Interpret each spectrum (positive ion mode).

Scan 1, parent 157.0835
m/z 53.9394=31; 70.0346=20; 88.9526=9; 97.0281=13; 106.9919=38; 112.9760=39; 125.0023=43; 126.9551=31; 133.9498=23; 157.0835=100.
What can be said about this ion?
Best ion formula, uncertain: C6H14NaO3+. The call may need more than this one scan. Much of the strong signal is not assigned to this ion.

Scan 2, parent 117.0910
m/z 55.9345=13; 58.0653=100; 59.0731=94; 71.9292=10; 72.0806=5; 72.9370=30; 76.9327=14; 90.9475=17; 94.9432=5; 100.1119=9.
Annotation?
Best ion formula, uncertain: C6H13O2+. The call may need more than this one scan. Much of the strong signal is not assigned to this ion.

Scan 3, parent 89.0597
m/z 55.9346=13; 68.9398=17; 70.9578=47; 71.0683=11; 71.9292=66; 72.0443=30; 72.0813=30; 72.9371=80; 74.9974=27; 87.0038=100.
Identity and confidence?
No annotation.

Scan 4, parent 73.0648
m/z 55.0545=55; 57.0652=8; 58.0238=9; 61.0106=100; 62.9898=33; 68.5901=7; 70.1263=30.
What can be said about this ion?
Likely formula C4H8O ([M+H]+, ion C4H9O+).

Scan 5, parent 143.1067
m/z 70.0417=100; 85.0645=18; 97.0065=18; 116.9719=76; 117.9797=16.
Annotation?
Likely formula C8H14O2 ([M+H]+, ion C8H15O2+).
Annotated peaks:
- 85.0645: C5H9O+ (C3H6O lost)
Possible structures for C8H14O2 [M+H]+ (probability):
- Allyl isovalerate, C=CCOC(=O)CC(C)C (0.26)
- 6-Methylheptan-2,4-dione, CC(=O)CC(=O)CC(C)C (0.05)
- something else (0.69)

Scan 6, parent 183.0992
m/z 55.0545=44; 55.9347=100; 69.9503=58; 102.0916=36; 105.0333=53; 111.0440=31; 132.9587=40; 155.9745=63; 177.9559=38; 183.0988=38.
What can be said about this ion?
Best ion formula, uncertain: C6H11N6O+. The call may need more than this one scan. Much of the strong signal is not assigned to this ion.

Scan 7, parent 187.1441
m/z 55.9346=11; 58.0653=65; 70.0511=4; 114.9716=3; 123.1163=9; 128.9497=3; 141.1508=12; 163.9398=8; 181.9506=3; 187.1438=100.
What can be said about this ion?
Best ion formula, uncertain: C9H19N2O2+.
Annotated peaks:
- 187.1438: C9H19N2O2+ precursor
- 58.0653: C3H8N+
Possible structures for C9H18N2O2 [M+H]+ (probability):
- 2,2,6,6-tetramethyl-4-nitropiperidine, CC1(C)CC([N+](=O)[O-])CC(C)(C)N1 (0.34)
- something else (0.66)

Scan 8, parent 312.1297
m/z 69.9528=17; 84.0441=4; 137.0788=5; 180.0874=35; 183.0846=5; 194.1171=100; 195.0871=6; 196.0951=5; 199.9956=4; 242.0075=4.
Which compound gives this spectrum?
Neutral losses: C5H8O4 to 180.0874.

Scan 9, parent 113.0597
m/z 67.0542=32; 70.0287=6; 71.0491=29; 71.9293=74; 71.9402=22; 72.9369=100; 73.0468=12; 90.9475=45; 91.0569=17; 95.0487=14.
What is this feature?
Likely formula C6H8O2 ([M+H]+, ion C6H9O2+). Much of the strong signal is not assigned to this ion.

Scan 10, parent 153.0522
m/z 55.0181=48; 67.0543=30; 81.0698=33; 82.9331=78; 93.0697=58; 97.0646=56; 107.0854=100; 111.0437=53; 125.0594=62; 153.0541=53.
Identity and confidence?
Low-mass fragments fit 111.0437 C6H7O2+, 97.0646 C6H9O+, 81.0698 C6H9+, 67.0543 C5H7+, 55.0181 C3H3O+.

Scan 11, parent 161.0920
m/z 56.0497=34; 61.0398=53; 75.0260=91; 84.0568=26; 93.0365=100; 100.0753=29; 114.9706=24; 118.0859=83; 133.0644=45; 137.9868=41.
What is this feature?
Neutral losses: HNCO to 118.0859. Low-mass fragments fit 118.0859 C5H12NO2+, 56.0497 C3H6N+.

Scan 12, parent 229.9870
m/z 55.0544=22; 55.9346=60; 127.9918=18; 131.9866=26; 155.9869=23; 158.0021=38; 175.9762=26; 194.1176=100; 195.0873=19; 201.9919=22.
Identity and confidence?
Probably not a sample metabolite as such: iron adduct ion, FeC7H10O5+.

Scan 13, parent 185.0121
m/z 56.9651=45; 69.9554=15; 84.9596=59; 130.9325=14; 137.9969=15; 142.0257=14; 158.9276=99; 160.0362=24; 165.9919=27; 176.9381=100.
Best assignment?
Reads as inorganic or metal-containing ion.

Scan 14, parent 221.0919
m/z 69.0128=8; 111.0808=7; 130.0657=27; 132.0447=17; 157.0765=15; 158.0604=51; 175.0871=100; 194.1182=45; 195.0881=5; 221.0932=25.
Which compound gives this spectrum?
[M+H]+ of C11H12N2O3; best candidate, uncertain: Oxindolylalanine, NC(CC1C(=O)Nc2ccccc21)C(=O)O.
Annotated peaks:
- 221.0932: C11H13N2O3+ precursor
- 175.0871: C10H11N2O+ (CH2O2 lost)
- 158.0604: C10H8NO+ (CH5NO2 lost)
- 157.0765: C10H9N2+ (CH2O2 + H2O lost)
- 132.0447: C8H6NO+ (C3H7NO2 lost)
- 130.0657: C9H8N+ (C2H5NO3 lost)
- 111.0808: C7H11O+
Possible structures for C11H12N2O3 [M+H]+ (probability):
- Oxindolylalanine, NC(CC1C(=O)Nc2ccccc21)C(=O)O (0.61)
- O=C(O)C1CC2c3ccccc3NOC2N1 (0.04)
- 2-(3-amino-2-oxo-3,4-dihydro-1H-quinolin-4-yl)acetic acid, NC1C(=O)Nc2ccccc2C1CC(=O)O (0.04)
- O=C(O)C1CC2(O)c3ccccc3NC2N1 (0.03)
- something else (0.28)

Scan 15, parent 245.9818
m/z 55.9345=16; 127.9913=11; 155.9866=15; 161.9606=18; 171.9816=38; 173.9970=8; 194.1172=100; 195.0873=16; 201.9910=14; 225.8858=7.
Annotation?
Reads as inorganic or metal-containing ion.

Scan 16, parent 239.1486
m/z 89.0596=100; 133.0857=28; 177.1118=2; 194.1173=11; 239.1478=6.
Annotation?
[M+H]+ of C10H22O6; best candidate, uncertain: pentaethylene glycol, OCCOCCOCCOCCOCCO.
Annotated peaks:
- 239.1478: C10H23O6+ precursor
- 133.0857: C6H13O3+
- 89.0596: C4H9O2+
Possible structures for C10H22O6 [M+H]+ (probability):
- pentaethylene glycol, OCCOCCOCCOCCOCCO (0.67)
- something else (0.33)

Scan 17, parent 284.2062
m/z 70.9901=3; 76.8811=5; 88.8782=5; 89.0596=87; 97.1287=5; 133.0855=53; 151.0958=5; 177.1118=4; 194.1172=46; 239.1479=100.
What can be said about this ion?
The ion is C12H30NO6+.

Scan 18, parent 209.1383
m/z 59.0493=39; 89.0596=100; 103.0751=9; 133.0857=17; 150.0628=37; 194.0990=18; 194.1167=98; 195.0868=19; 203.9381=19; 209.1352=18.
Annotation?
Likely formula C9H20O5 ([M+H]+, ion C9H21O5+).

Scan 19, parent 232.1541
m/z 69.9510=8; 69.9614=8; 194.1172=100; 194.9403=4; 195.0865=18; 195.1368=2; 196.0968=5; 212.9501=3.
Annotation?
Best ion formula, uncertain: C11H22NO4+.

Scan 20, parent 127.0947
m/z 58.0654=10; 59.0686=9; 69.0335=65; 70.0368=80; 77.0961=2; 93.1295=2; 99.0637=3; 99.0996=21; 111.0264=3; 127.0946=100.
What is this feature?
Neutral losses: CO to 99.0996. Low-mass fragments fit 58.0654 C3H8N+.

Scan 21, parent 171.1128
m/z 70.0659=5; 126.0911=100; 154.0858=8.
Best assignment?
Likely Levetiracetam, CCC(C(N)=O)N1CCCC1=O (C8H14N2O2, [M+H]+).
Annotated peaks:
- 154.0858: C8H12NO2+ (NH3 lost)
- 126.0911: C7H12NO+ (CH3NO lost)
- 70.0659: C4H8N+ pyrrolinium (proline/pyrrolidine immonium)
Possible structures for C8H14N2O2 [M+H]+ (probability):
- Levetiracetam, CCC(C(N)=O)N1CCCC1=O (0.84)
- 2-methyl-2-(2-oxopyrrolidin-1-yl)propanamide, CC(C)(C(N)=O)N1CCCC1=O (0.04)
- 2-(2-oxoazepan-3-yl)acetamide, NC(=O)CC1CCCCNC1=O (0.03)
- something else (0.09)

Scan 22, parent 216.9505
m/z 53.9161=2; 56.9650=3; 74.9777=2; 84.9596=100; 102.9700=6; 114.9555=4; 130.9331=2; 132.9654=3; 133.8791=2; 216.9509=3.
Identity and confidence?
Reads as inorganic or metal-containing ion.

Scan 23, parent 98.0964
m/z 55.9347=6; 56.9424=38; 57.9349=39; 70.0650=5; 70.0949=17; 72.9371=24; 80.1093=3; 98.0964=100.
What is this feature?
Best ion formula, uncertain: C6H12N+. Much of the strong signal is not assigned to this ion.

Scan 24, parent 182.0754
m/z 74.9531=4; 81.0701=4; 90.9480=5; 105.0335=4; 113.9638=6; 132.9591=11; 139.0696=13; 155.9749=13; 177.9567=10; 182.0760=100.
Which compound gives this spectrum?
Neutral losses: HNCO to 139.0696. Low-mass fragments fit 81.0701 C6H9+.

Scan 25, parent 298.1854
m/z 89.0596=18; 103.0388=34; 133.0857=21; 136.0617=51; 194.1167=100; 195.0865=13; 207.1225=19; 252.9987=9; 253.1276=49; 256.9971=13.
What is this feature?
Best ion formula, uncertain: C12H28NO7+. The call may need more than this one scan.
Annotated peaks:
- 253.1276: C10H21O7+ (C2H7N lost)
- 207.1225: C9H19O5+ (C3H9NO2 lost)
- 195.0865: C7H15O6+
- 194.1167: C11H16NO2+
- 133.0857: C6H13O3+
- 103.0388: C4H7O3+
- 89.0596: C4H9O2+

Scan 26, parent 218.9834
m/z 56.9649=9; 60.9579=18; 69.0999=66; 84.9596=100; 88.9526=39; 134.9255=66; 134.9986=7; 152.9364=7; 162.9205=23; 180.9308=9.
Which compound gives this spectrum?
Reads as inorganic or metal-containing ion.

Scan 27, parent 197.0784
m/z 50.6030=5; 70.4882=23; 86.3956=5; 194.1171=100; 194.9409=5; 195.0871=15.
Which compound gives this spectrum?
Best ion formula, uncertain: C8H14NaO4+. Much of the strong signal is not assigned to this ion.

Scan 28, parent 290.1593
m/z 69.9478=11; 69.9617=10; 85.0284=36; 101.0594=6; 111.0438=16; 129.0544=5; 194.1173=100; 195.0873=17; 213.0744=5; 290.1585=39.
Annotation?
A weak lead: CAR 6:1;O2, C13H23NO6, [M+H]+.
Annotated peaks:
- 290.1585: C13H24NO6+ precursor
- 195.0873: C7H15O6+ (C6H9N lost)
- 194.1173: C11H16NO2+ (C2H8O4 lost)
- 129.0544: C6H9O3+
- 111.0438: C6H7O2+
- 101.0594: C5H9O2+
- 85.0284: C4H5O2+

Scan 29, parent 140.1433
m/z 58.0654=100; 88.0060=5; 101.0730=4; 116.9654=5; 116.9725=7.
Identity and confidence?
Likely formula C9H17N ([M+H]+, ion C9H18N+).
Annotated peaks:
- 58.0654: C3H8N+ (C6H10 lost)

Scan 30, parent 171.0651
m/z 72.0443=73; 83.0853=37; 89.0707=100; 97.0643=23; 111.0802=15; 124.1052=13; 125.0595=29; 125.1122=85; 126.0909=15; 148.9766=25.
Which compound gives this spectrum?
Likely formula C8H10O4 ([M+H]+, ion C8H11O4+). Much of the strong signal is not assigned to this ion.

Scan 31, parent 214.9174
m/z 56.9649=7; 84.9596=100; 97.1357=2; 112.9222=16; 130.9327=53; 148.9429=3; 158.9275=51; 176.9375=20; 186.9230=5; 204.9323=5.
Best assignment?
Reads as inorganic or metal-containing ion.

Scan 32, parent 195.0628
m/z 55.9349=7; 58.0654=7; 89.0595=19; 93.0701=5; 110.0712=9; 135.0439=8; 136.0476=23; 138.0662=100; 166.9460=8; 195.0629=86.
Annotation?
Low-mass fragments fit 138.0662 C6H8N3O+, 93.0701 C7H9+, 89.0595 C4H9O2+, 58.0654 C3H8N+. Often a marker: 89.0595 (polyethylene glycol unit); isomers are possible.

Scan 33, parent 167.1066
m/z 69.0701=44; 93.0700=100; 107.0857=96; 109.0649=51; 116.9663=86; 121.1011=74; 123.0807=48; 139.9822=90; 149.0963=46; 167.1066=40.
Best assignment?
Likely formula C10H14O2 ([M+H]+, ion C10H15O2+).
Annotated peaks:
- 167.1066: C10H15O2+ precursor
- 149.0963: C10H13O+ (H2O lost)
- 123.0807: C8H11O+ (C2H4O lost)
- 121.1011: C9H13+ (CH2O2 lost)
- 109.0649: C7H9O+ (C3H6O lost)
- 107.0857: C8H11+ (C2H4O2 lost)
- 93.0700: C7H9+ (C3H6O2 lost)
- 69.0701: C5H9+ (C5H6O2 lost)
Possible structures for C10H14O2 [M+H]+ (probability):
- C=C(C)C1CC(=O)C2(C)OC2C1 (0.11)
- Nepetalactone, CC1=COC(=O)C2C(C)CCC12 (0.03)
- something else (0.86)

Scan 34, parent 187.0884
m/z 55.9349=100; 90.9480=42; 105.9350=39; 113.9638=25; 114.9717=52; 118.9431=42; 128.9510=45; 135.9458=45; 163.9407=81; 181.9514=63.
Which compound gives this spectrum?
Not annotated.
